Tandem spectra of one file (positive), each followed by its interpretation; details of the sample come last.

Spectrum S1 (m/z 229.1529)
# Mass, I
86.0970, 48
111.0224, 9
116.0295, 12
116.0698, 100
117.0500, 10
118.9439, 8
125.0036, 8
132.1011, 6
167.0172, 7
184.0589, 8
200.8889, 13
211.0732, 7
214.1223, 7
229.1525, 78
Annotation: Likely formula C11H20N2O3 ([M+H]+, ion C11H21N2O3+). Class: Carboxylic acids and derivatives. This scan alone may not settle the call. Retention 1.6 min.
Annotated peaks: 86.0970 = C5H12N+; 116.0698 = C5H10NO2+; 132.1011 = C6H14NO2+ loss of C5H7NO; 229.1525 = C11H21N2O3+ precursor
Chance of each structure for C11H20N2O3 [M+H]+: 0.17 H-Ile-Pro-OH, CCC(C)C(N)C(=O)N1CCCC1C(=O)O; 0.13 Leucylproline, CC(C)CC(N)C(=O)N1CCCC1C(=O)O; 0.70 none of these

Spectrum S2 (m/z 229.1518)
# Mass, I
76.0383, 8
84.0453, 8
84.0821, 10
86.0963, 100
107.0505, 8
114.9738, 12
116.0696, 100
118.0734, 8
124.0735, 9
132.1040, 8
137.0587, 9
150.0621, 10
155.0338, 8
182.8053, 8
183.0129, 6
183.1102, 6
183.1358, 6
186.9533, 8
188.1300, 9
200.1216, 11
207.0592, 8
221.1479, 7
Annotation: Small ions: 116.0696 C5H10NO2+, 86.0963 C5H12N+, 76.0383 C2H6NO2+. Commonly read as 86.0963 (leucine or isoleucine immonium), though other structures fit. Retention 1.6 min.

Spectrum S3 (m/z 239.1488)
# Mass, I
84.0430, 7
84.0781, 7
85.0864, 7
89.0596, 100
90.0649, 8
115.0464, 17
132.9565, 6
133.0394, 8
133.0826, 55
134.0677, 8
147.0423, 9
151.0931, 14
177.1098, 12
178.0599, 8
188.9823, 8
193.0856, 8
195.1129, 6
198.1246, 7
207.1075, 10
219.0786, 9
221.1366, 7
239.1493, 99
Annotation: Likely formula C10H22O6 ([M+H]+, ion C10H23O6+). Retention 1.7 min.

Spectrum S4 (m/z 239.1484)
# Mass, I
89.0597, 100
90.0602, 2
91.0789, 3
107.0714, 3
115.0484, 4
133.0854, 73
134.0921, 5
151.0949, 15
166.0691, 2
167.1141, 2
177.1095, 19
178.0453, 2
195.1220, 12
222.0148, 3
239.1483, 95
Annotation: Likely pentaethylene glycol, OCCOCCOCCOCCOCCO (C10H22O6, [M+H]+). Class: Organooxygen compounds. This scan alone may not settle the call. Retention 1.7 min.
Annotated peaks: 89.0597 = C4H9O2+; 195.1220 = C8H19O5+ loss of C2H4O; 239.1483 = C10H23O6+ precursor
Chance of each structure for C10H22O6 [M+H]+: 0.86 pentaethylene glycol, OCCOCCOCCOCCOCCO; 0.14 none of these

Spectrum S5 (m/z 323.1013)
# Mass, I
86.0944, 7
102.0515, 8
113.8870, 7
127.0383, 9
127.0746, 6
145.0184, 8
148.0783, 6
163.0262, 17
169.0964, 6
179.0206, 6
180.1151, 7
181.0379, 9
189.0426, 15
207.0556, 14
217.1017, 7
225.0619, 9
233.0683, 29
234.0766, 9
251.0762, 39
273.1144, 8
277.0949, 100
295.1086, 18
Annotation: Tentative composition C18H15N2O4+. This scan alone may not settle the call. Retention 1.7 min.
Annotated peaks: 127.0383 = C6H7O3+; 163.0262 = C8H5NO3+•; 189.0426 = C10H7NO3+•; 207.0556 = C13H7N2O+; 217.1017 = C17H13+; 233.0683 = C12H11NO4+•; 234.0766 = C12H12NO4+ loss of C6H3N; 277.0949 = C17H13N2O2+ loss of CH2O2; 295.1086 = C17H15N2O3+ loss of CO

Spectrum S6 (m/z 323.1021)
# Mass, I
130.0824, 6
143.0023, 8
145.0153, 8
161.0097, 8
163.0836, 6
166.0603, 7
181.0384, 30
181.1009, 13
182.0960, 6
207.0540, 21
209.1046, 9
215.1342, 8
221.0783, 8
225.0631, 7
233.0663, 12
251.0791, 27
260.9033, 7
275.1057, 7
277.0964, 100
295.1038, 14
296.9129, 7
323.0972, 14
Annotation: Likely formula C18H14N2O4 ([M+H]+, ion C18H15N2O4+). This scan alone may not settle the call. Retention 1.7 min.
Annotated peaks: 181.1009 = C14H13+; 182.0960 = C13H12N+; 207.0540 = C13H7N2O+; 233.0663 = C12H11NO4+•; 277.0964 = C17H13N2O2+ loss of CH2O2

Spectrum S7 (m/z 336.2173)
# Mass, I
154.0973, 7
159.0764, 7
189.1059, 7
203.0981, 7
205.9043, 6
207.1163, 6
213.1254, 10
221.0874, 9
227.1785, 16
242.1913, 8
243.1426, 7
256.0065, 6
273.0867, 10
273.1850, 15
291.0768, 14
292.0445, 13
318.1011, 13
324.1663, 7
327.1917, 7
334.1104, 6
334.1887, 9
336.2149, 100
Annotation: Tentative composition C19H30NO4+. Retention 1.8 min.

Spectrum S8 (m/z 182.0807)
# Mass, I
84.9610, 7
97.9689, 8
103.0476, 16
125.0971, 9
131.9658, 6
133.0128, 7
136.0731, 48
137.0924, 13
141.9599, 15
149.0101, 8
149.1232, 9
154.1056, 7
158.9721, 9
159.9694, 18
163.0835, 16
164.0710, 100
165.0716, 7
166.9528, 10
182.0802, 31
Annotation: The ion is C9H12NO3+. This scan alone may not settle the call. Retention 1.8 min.

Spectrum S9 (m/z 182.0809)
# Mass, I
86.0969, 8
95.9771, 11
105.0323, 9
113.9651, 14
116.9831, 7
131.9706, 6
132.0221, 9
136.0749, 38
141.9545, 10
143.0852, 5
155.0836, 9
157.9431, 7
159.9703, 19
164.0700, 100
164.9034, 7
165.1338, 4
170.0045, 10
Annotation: Likely formula C9H11NO3 ([M+H]+, ion C9H12NO3+). This scan alone may not settle the call. Retention 1.9 min.
Annotated peaks: 105.0323 = C7H5O+ loss of C2H7NO2; 136.0749 = C8H10NO+ loss of CH2O2; 164.0700 = C9H10NO2+ loss of H2O

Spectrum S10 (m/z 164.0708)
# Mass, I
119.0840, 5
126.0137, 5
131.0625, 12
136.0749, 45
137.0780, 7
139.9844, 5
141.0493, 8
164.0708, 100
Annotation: Likely formula C9H9NO2 ([M+H]+, ion C9H10NO2+). Retention 1.9 min.
Annotated peaks: 136.0749 = C8H10NO+ loss of CO; 164.0708 = C9H10NO2+ precursor
Chance of each structure for C9H9NO2 [M+H]+: 0.11 5-ethenyl-3-hydroxy-2-methylpyridine-4-carbaldehyde, C=Cc1cnc(C)c(O)c1C=O; 0.04 5,6-dimethylpyridine-2,3-dicarbaldehyde, Cc1cc(C=O)c(C=O)nc1C; 0.04 (5-prop-1-en-2-yl-2-pyridinyl) formate, C=C(C)c1ccc(OC=O)nc1; 0.81 none of these

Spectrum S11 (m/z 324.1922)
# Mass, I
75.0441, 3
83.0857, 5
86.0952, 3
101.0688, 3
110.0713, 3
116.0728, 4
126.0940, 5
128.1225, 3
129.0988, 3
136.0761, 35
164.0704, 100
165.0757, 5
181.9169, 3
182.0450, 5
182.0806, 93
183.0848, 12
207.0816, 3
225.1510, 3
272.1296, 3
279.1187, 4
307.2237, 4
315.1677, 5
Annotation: Tentative composition C16H26N3O4+. Retention 1.9 min.
Annotated peaks: 83.0857 = C6H11+; 136.0761 = C8H10NO+; 164.0704 = C9H10NO2+; 182.0450 = C8H8NO4+; 182.0806 = C9H12NO3+

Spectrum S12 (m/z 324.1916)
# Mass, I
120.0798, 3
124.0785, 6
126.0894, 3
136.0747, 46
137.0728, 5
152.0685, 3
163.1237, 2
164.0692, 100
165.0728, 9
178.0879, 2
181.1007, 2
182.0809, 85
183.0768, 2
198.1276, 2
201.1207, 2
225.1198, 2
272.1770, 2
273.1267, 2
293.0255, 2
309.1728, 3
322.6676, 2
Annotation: Tentative composition C16H26N3O4+. Retention 1.9 min.
Annotated peaks: 136.0747 = C8H10NO+; 164.0692 = C9H10NO2+; 182.0809 = C9H12NO3+

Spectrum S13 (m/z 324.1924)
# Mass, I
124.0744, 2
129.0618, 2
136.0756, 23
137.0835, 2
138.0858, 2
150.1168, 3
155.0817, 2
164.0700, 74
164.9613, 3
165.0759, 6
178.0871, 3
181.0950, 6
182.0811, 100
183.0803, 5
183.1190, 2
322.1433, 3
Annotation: Tentative composition C16H26N3O4+. Retention 1.9 min.
Annotated peaks: 136.0756 = C8H10NO+; 164.0700 = C9H10NO2+; 182.0811 = C9H12NO3+; 183.0803 = C13H11O+

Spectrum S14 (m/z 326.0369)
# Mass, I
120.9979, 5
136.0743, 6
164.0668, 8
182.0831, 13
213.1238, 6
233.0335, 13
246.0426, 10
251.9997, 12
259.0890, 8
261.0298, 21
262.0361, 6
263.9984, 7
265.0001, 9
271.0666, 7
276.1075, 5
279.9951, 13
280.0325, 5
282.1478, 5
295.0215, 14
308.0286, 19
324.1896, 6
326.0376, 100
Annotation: Likely Urothion, CSc1c(C(O)CO)sc2nc3nc(N)[nH]c(=O)c3nc12 (C11H11N5O3S2, [M+H]+). Retention 2.0 min.

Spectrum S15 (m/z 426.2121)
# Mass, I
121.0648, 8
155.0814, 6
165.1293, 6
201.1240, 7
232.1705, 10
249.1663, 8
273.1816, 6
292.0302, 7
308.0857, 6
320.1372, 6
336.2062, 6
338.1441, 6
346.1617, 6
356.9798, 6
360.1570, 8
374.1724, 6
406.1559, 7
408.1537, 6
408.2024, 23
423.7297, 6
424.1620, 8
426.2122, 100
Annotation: Likely formula C21H31NO8 ([M+H]+, ion C21H32NO8+). Retention 2.0 min.

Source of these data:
Sample origin: Homo sapiens
Instrument: maXis
Study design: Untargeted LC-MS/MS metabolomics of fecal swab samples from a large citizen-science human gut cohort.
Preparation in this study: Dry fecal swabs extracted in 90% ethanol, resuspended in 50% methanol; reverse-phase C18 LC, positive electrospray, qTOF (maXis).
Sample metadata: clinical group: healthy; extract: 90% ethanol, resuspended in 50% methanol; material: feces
Study: AmericanGut3K dataset
Tags: Fecal
